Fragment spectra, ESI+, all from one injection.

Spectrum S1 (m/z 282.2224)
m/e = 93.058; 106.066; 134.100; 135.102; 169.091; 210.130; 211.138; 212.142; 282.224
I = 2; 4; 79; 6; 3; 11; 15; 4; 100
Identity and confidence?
The ion is C20H28N+. tR 9.3 min.

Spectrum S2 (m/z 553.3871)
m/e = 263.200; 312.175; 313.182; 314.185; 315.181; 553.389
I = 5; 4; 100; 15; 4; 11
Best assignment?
Likely formula C30H58O5S ([M+Na]+, ion C30H58NaO5S+). tR 11.4 min.
Ranked candidates for C30H58O5S [M+Na]+: Didodecyl 3,3'-sulphinylbispropionate, CCCCCCCCCCCCOC(=O)CC[S+]([O-])CCC(=O)OCCCCCCCCCCCC (0.37) | none of these (0.63)

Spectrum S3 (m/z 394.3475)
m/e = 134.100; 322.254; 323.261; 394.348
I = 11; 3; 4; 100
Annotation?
Likely DODPA, CC(C)(C)CC(C)(C)c1ccc(Nc2ccc(C(C)(C)CC(C)(C)C)cc2)cc1 (C28H43N, [M+H]+). tR 11.2 min.

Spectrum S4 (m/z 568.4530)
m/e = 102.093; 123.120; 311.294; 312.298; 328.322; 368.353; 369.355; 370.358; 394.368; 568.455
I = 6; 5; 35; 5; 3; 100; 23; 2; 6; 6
assignment = C5H12NO+; -; C20H39O2+; -; -; C23H46NO2+; -; -; C25H48NO2+; C33H62NO6+ precursor
Annotation?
Likely formula C33H61NO6 ([M+H]+, ion C33H62NO6+). tR 8.8 min.
Ranked candidates for C33H61NO6 [M+H]+: CCCCCCCCCCCCCCCCCC(=O)OCCN1C(C)(C)CC(OC(=O)CCC(=O)O)CC1(C)C (in silico) (0.21) | none of these (0.79)

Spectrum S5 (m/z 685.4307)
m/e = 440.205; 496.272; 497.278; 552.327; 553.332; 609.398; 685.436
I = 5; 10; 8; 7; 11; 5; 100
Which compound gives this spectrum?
Ion formula probably C42H63NaO4P+. This ion alone may not settle the call. tR 12.4 min.

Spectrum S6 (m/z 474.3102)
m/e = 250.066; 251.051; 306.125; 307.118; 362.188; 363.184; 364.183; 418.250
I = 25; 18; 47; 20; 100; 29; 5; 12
assignment = -; -; C16H21NO3P+; -; C20H29NO3P+; -; -; C24H37NO3P+
Best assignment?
Ion formula probably C28H45NO3P+. A better scan would help confirm this. tR 9.6 min.
Ranked candidates for C28H44NO3P [M+H]+: CC(C)(C)c1ccc(OP(N)(=O)Oc2ccc(C(C)(C)C)cc2C(C)(C)C)c(C(C)(C)C)c1 (in silico) (0.11) | none of these (0.89)

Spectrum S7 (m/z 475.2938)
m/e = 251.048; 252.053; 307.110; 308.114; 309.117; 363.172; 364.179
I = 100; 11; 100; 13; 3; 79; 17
assignment = -; -; C16H20O4P+; -; -; C20H28O4P+; -
Annotation?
[M+H]+ of C28H43O4P; best candidate, uncertain: bis(2,4-ditert-butylphenyl) hydrogen phosphate, CC(C)(C)c1ccc(OP(=O)(O)Oc2ccc(C(C)(C)C)cc2C(C)(C)C)c(C(C)(C)C)c1. Likely class: Organic phosphoric acids and derivatives. tR 9.2 min.
Ranked candidates for C28H43O4P [M+H]+: bis(2,4-ditert-butylphenyl) hydrogen phosphate, CC(C)(C)c1ccc(OP(=O)(O)Oc2ccc(C(C)(C)C)cc2C(C)(C)C)c(C(C)(C)C)c1 (0.57) | none of these (0.43)

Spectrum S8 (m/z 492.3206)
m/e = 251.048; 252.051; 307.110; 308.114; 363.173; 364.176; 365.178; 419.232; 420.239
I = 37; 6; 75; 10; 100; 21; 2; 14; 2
assignment = -; -; C16H20O4P+; -; C20H28O4P+; -; -; C24H36O4P+; -
Which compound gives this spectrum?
[M+NH4]+ of C28H43O4P; best candidate, uncertain: bis(2,4-ditert-butylphenyl) hydrogen phosphate, CC(C)(C)c1ccc(OP(=O)(O)Oc2ccc(C(C)(C)C)cc2C(C)(C)C)c(C(C)(C)C)c1. Likely class: Organic phosphoric acids and derivatives. tR 9.3 min.
Ranked candidates for C28H43O4P [M+NH4]+: bis(2,4-ditert-butylphenyl) hydrogen phosphate, CC(C)(C)c1ccc(OP(=O)(O)Oc2ccc(C(C)(C)C)cc2C(C)(C)C)c(C(C)(C)C)c1 (0.64) | bis(2,6-ditert-butylphenyl) hydrogen phosphate, CC(C)(C)c1cccc(C(C)(C)C)c1OP(=O)(O)Oc1c(C(C)(C)C)cccc1C(C)(C)C (0.04) | bis(3,5-ditert-butylphenyl) hydrogen phosphate, CC(C)(C)c1cc(OP(=O)(O)Oc2cc(C(C)(C)C)cc(C(C)(C)C)c2)cc(C(C)(C)C)c1 (0.03) | none of these (0.29)

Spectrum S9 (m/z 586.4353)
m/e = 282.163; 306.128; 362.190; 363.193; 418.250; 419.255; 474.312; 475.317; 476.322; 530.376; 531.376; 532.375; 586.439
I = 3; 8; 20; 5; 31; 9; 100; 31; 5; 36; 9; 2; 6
assignment = -; -; C20H29NO3P+; -; C24H37NO3P+; -; C28H45NO3P+; -; -; C32H53NO3P+; -; -; C36H61NO3P+ precursor
What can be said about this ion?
Likely formula C36H60NO3P ([M+H]+, ion C36H61NO3P+). Likely class: Benzene and substituted derivatives. tR 11.8 min.
Ranked candidates for C36H60NO3P [M+H]+: CCCCN(CCCC)P(=O)(Oc1ccc(C(C)(C)C)cc1C(C)(C)C)Oc1ccc(C(C)(C)C)cc1C(C)(C)C (in silico) (0.11) | CC(C)(C)c1cc(C(C)(C)C)c(OP(N)(=O)Oc2c(C(C)(C)C)cc(C(C)(C)C)cc2C(C)(C)C)c(C(C)(C)C)c1 (in silico) (0.03) | none of these (0.86)

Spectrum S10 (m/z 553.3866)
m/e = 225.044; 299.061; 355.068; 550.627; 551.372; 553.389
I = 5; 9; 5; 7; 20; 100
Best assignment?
Reads as siloxane background ion. tR 11.0 min.

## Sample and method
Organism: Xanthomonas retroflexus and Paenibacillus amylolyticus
Instrument: microTOF LC
Study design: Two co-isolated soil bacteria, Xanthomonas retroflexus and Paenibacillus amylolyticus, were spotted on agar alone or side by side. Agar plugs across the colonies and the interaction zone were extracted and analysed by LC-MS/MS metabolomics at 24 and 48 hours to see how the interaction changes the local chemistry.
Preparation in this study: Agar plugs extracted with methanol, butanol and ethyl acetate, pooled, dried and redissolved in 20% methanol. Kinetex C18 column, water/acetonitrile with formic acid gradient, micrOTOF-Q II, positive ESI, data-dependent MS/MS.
Medium: 50% tryptic soy agar
Treatment: co-culture interaction zone
Time: 24 h
Extract: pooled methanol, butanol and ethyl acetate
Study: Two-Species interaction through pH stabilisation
